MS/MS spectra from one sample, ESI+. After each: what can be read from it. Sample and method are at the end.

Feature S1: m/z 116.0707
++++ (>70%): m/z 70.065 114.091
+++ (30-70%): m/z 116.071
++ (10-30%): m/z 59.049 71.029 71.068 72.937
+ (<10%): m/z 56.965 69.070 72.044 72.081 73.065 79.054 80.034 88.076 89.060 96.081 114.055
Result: Neutral losses: CH2O2 to 70.065. Low-mass fragments fit 114.055 C5H8NO2+, 89.060 C4H9O2+, 88.076 C4H10NO+, 73.065 C4H9O+, 72.081 C4H10N+, 70.065 C4H8N+, 69.070 C5H9+, 59.049 C3H7O+. Possible markers: 70.065 (proline immonium). Elutes at 4.4 min. Energy setting: 40.

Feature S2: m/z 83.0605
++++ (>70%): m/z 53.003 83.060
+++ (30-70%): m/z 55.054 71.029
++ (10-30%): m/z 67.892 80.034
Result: Composition C4H7N2+; not identified further. This scan alone may not settle the call. Much of the strong signal is not assigned to this ion. Elutes at 4.4 min. Energy setting: 40.

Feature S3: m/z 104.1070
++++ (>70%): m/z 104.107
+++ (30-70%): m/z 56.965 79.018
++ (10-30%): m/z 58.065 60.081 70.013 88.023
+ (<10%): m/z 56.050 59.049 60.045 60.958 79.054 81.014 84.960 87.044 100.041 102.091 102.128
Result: Neutral losses: C2H6O to 58.065. Low-mass fragments fit 102.091 C5H12NO+, 60.081 C3H10N+, 60.045 C2H6NO+, 59.049 C3H7O+, 58.065 C3H8N+. Elutes at 4.5 min. Energy setting: 40.

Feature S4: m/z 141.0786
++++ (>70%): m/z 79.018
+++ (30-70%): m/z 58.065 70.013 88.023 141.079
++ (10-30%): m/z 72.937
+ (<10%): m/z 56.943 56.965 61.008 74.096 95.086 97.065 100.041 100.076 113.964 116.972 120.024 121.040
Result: Low-mass fragments fit 100.076 C5H10NO+, 97.065 C6H9O+, 58.065 C3H8N+. Elutes at 4.5 min. Energy setting: 40.

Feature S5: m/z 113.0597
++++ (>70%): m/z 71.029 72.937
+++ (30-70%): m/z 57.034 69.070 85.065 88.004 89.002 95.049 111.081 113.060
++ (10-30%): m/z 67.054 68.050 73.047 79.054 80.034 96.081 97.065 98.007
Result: Likely formula C6H8O2 ([M+H]+, ion C6H9O2+). Much of the strong signal is not assigned to this ion. Elutes at 4.9 min. Energy setting: 40.

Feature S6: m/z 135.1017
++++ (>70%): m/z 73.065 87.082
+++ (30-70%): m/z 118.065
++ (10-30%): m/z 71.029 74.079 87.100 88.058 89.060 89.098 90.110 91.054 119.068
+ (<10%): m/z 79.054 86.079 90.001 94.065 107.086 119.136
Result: Likely formula C6H14O3 ([M+H]+, ion C6H15O3+). Much of the strong signal is not assigned to this ion. Elutes at 5.0 min. Energy setting: 40.

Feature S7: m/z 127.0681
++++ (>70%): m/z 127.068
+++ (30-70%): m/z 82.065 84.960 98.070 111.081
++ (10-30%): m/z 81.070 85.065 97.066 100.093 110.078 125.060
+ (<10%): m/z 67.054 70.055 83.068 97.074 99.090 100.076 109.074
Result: No confident match or formula. The spectrum may be mixed. Elutes at 5.0 min. Energy setting: 40.

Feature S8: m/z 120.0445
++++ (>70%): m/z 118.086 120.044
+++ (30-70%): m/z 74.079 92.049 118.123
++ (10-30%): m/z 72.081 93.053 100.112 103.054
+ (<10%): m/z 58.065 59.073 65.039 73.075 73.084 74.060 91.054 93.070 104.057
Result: Neutral losses: CO to 92.049. Low-mass fragments fit 92.049 C6H6N+, 65.039 C5H5+, 58.065 C3H8N+. The spectrum may be mixed. Elutes at 5.0 min. Energy setting: 40.

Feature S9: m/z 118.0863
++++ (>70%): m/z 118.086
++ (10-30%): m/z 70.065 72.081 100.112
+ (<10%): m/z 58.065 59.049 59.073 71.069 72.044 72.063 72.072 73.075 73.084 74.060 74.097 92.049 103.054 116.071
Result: Composition C5H12NO2+; not identified further. May be an in-source fragment. Elutes at 5.0 min. Energy setting: 40.

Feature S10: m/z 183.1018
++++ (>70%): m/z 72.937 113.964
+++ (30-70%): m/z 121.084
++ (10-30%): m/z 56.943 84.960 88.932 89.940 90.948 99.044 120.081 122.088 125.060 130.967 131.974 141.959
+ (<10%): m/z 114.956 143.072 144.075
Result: Low-mass fragments fit 125.060 C7H9O2+, 120.081 C8H10N+, 99.044 C5H7O2+. Possible markers: 120.081 (phenylalanine immonium). The spectrum may be mixed. Elutes at 5.1 min. Energy setting: 40.

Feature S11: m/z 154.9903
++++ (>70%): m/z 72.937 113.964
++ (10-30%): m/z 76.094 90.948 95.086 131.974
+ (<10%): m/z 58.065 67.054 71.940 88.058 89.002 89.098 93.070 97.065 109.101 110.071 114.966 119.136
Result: Likely inorganic or metal-containing ion. Elutes at 5.1 min. Energy setting: 40.

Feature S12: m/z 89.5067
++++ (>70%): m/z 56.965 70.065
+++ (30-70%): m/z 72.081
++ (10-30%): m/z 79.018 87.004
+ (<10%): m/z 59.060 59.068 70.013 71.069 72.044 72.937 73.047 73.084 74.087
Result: No annotation. The spectrum may be mixed. Elutes at 5.1 min. Energy setting: 40.

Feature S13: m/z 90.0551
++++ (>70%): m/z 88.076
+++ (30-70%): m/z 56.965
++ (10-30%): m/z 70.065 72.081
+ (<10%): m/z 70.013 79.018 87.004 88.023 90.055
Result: No annotation. The spectrum may be mixed. Elutes at 5.1 min. Energy setting: 40.

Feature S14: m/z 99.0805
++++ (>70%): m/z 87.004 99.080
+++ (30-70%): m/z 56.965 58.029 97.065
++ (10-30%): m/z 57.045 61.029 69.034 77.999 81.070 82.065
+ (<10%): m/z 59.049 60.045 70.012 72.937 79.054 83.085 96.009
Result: Low-mass fragments fit 97.065 C6H9O+, 83.085 C6H11+, 81.070 C6H9+, 69.034 C4H5O+, 59.049 C3H7O+, 57.045 C2H5N2+. The spectrum may be mixed. Elutes at 5.2 min. Energy setting: 40.

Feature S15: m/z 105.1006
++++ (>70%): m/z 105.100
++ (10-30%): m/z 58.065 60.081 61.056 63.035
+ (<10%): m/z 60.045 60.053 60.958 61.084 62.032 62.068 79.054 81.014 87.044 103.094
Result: Low-mass fragments fit 60.081 C3H10N+, 60.045 C2H6NO+, 58.065 C3H8N+. Elutes at 5.2 min. Energy setting: 40.

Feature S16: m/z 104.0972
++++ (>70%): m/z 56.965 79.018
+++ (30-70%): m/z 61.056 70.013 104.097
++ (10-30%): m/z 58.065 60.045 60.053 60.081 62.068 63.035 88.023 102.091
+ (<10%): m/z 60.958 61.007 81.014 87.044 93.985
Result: Not annotated. Elutes at 5.2 min. Energy setting: 40.

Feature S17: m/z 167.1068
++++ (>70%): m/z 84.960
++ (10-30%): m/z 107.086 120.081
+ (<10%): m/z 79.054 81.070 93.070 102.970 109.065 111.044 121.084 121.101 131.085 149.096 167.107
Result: Low-mass fragments fit 149.096 C10H13O+, 120.081 C8H10N+, 109.065 C7H9O+, 107.086 C8H11+. Possible markers: 120.081 (phenylalanine immonium). The spectrum may be mixed. Elutes at 5.6 min. Energy setting: 40.

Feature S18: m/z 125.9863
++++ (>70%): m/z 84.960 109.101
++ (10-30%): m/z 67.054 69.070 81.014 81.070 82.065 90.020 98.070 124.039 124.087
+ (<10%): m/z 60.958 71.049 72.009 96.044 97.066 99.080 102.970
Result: Likely calcium adduct ion: CaC3H4NO2+. Elutes at 5.7 min. Energy setting: 40.

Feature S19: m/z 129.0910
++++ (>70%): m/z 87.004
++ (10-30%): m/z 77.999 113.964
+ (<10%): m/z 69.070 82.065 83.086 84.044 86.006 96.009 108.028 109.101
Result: Ion formula probably C7H13O2+. Much of the strong signal is not assigned to this ion. Elutes at 5.7 min. Energy setting: 40.

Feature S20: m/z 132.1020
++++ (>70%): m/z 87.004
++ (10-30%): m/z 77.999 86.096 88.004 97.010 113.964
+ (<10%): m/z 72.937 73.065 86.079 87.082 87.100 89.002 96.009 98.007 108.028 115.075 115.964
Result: Low-mass fragments fit 86.096 C5H12N+, 73.065 C4H9O+. The spectrum may be mixed. Elutes at 5.7 min. Energy setting: 40.

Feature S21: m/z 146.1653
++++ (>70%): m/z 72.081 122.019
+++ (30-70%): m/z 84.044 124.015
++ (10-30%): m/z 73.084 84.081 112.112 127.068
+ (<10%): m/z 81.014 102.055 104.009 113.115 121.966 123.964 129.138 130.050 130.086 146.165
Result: Low-mass fragments fit 129.138 C7H17N2+, 72.081 C4H10N+. Elutes at 5.7 min. Energy setting: 40.

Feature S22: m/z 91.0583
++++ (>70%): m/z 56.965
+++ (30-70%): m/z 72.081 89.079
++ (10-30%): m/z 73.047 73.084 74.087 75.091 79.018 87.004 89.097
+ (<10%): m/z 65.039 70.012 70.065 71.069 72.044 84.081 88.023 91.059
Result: Ion formula probably C3H8NO2+. The selected precursor is its M+1 isotope peak. The spectrum may be mixed. Elutes at 5.8 min. Energy setting: 40.

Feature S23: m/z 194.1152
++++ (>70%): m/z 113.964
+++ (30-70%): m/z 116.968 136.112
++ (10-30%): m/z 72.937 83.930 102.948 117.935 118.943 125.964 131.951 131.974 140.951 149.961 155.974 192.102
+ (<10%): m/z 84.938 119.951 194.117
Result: Not annotated. Elutes at 5.9 min. Energy setting: 40.

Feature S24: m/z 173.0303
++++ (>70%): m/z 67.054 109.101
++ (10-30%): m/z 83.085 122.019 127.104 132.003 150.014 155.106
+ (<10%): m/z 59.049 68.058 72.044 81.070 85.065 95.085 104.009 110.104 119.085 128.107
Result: No confident match or formula. The spectrum may be mixed. Elutes at 5.9 min. Energy setting: 40.

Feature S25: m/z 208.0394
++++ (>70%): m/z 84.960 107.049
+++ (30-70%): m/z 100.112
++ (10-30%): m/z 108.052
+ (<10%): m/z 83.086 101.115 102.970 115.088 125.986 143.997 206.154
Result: Unassigned. Elutes at 5.9 min. Energy setting: 40.

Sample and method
Sample origin: Caenorhabditis elegans
Extract: Unfractionated
Method: positive mode
Treatment: heat shock
Project: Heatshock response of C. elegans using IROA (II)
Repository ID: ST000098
